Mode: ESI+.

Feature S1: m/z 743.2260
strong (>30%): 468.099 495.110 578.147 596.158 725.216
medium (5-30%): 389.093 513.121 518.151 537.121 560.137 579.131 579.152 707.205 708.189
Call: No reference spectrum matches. Formula: undetermined. Neutral losses: H2O + NH3 to 708.189, 2 H2O to 707.205. RT 11.7 min.

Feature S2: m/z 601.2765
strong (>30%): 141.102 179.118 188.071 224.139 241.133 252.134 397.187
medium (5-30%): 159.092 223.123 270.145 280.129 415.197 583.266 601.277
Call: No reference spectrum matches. Candidate ion formulas, none certain: C32H37N6O6+ (97% of fragment height). Neutral losses: H2O to 583.266. Small ions: 159.092 C10H11N2+. Commonly read as 159.092 (tryptophan immonium), though other structures fit. RT 15.5 min.

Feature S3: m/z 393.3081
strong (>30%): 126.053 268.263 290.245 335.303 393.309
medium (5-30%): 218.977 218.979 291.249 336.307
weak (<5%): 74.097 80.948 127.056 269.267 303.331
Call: Likely Myristamidopropyl betaine, CCCCCCCCCCCCCC(=O)NCCC[N+](C)(C)CC(=O)[O-] or a close isomer (C21H42N2O3, [M+Na]+). Likely class: Carboxylic acids and derivatives. RT 30.0 min.
Candidates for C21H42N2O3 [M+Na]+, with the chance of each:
- 0.72 Myristamidopropyl betaine, CCCCCCCCCCCCCC(=O)NCCC[N+](C)(C)CC(=O)[O-]
- 0.28 something else
Peak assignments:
- 393.309 precursor
- 335.303 C19H40N2NaO+
- 290.245 C17H33NNaO+
- 268.263 C17H34NO+
- 126.053 C4H9NNaO2+
- 74.097 C4H12N+

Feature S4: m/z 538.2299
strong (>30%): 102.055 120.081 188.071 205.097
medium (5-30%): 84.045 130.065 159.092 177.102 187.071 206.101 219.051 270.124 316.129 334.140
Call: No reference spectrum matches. Formula: undetermined. Small ions: 159.092 C10H11N2+, 130.065 C9H8N+, 120.081 C8H10N+, 102.055 C4H8NO2+, 84.045 C4H6NO+. Commonly read as 120.081 (phenylalanine immonium), though other structures fit. RT 13.1 min.

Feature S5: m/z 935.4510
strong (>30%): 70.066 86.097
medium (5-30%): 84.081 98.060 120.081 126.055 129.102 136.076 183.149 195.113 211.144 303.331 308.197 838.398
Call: Tentative composition C46H63N8O13+. RT 13.5 min.
Peak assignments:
- 838.398 C41H56N7O12+
- 308.197 C16H26N3O3+
- 211.144 C11H19N2O2+
- 195.113 C10H15N2O2+
- 183.149 C10H19N2O+
- 136.076 C8H10NO+
- 129.102 C6H13N2O+
- 126.055 C6H8NO2+
- 120.081 C8H10N+
- 98.060 C5H8NO+
- 86.097 C5H12N+
- 84.081 C5H10N+
- 70.066 C4H8N+

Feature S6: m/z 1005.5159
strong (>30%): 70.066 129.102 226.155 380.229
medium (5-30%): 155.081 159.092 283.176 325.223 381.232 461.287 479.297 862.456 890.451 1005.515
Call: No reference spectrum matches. Formula: undetermined. Small ions: 159.092 C10H11N2+, 129.102 C6H13N2O+, 70.066 C4H8N+. Commonly read as 159.092 (tryptophan immonium), 70.066 (proline immonium), though other structures fit. RT 13.6 min.

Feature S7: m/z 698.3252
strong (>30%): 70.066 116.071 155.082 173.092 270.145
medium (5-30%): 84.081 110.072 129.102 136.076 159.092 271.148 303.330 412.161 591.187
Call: Tentative composition C32H44N9O9+. RT 11.8 min.
Peak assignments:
- 270.145 C12H20N3O4+
- 173.092 C7H13N2O3+
- 159.092 C10H11N2+
- 155.082 C7H11N2O2+
- 136.076 C8H10NO+
- 129.102 C6H13N2O+
- 116.071 C5H10NO2+
- 110.072 C5H8N3+
- 84.081 C5H10N+
- 70.066 C4H8N+

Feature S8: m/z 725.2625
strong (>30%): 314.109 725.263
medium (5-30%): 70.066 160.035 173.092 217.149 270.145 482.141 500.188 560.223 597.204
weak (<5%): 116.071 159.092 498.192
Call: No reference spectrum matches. Candidate ion formulas, none certain: C30H41N6O15+ (96% of fragment height). Small ions: 173.092 C7H13N2O3+, 159.092 C10H11N2+, 116.071 C5H10NO2+, 70.066 C4H8N+. Commonly read as 70.066 (proline immonium), though other structures fit. RT 11.6 min.

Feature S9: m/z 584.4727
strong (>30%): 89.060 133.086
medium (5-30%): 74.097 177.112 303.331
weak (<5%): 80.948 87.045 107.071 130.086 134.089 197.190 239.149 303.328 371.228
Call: Tentatively CCCCCCCCCCCCCCOCCOCCOCCOCCOCCOCCOCCOCCO or a related isomer (C30H62O9, [M+NH4]+). RT 30.4 min.
Candidates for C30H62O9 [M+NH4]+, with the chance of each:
- 0.58 CCCCCCCCCCCCCCOCCOCCOCCOCCOCCOCCOCCOCCO
- 0.42 something else
Peak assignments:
- 177.112 C8H17O4+
- 133.086 C6H13O3+
- 89.060 C4H9O2+
- 87.045 C4H7O2+

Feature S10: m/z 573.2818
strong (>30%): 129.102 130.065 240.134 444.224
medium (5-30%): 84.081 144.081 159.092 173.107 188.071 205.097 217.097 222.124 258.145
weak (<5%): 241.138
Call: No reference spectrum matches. Formula: undetermined. Small ions: 173.107 C11H13N2+, 159.092 C10H11N2+, 144.081 C10H10N+, 130.065 C9H8N+, 129.102 C6H13N2O+, 84.081 C5H10N+. Commonly read as 130.065 (indole methylene), though other structures fit. RT 17.2 min.

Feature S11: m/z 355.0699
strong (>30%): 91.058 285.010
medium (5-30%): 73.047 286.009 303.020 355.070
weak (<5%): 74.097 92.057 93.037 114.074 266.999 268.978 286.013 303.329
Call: Likely siloxane background ion. RT 14.5 min.

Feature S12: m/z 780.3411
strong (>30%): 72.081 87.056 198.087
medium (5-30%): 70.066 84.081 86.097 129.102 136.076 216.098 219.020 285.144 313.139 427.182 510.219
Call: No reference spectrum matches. Formula: undetermined. Small ions: 129.102 C6H13N2O+, 87.056 C3H7N2O+, 86.097 C5H12N+, 84.081 C5H10N+, 72.081 C4H10N+, 70.066 C4H8N+. Commonly read as 84.081 (lysine or pipecolate immonium), 70.066 (proline immonium), though other structures fit. RT 14.3 min.

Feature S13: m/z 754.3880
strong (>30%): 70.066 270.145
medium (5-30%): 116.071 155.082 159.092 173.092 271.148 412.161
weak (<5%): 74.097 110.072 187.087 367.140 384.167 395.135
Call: Tentative composition C36H52N9O9+. RT 12.0 min.
Peak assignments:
- 270.145 C12H20N3O4+
- 173.092 C7H13N2O3+
- 159.092 C10H11N2+
- 155.082 C7H11N2O2+
- 116.071 C5H10NO2+
- 70.066 C4H8N+

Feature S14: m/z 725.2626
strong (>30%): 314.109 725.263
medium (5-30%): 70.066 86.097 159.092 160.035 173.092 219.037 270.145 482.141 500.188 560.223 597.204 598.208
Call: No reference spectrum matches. Candidate ion formulas, none certain: C30H41N6O15+ (100% of fragment height). Small ions: 173.092 C7H13N2O3+, 159.092 C10H11N2+, 86.097 C5H12N+, 70.066 C4H8N+. Commonly read as 70.066 (proline immonium), though other structures fit. RT 12.0 min.

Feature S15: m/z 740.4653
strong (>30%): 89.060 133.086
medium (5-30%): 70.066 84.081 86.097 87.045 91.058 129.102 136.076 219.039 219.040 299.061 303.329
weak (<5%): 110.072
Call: Tentatively HO-PEG16-OH, OCCOCCOCCOCCOCCOCCOCCOCCOCCOCCOCCOCCOCCOCCOCCOCCO (C32H66O17, [M+NH4]+). RT 12.3 min.
Candidates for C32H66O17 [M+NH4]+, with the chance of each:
- 0.63 HO-PEG16-OH, OCCOCCOCCOCCOCCOCCOCCOCCOCCOCCOCCOCCOCCOCCOCCOCCO
- 0.37 something else
Peak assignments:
- 299.061 C9H15O11+
- 133.086 C6H13O3+
- 89.060 C4H9O2+
- 87.045 C4H7O2+

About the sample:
Sample origin: Vipera
MS platform: Q Exactive HF
Preparation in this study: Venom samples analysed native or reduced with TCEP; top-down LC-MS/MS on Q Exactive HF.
Material: venom
Treatment: reduced with TCEP
Dataset: Top-down venomics of 12 turkish viper species
Tags: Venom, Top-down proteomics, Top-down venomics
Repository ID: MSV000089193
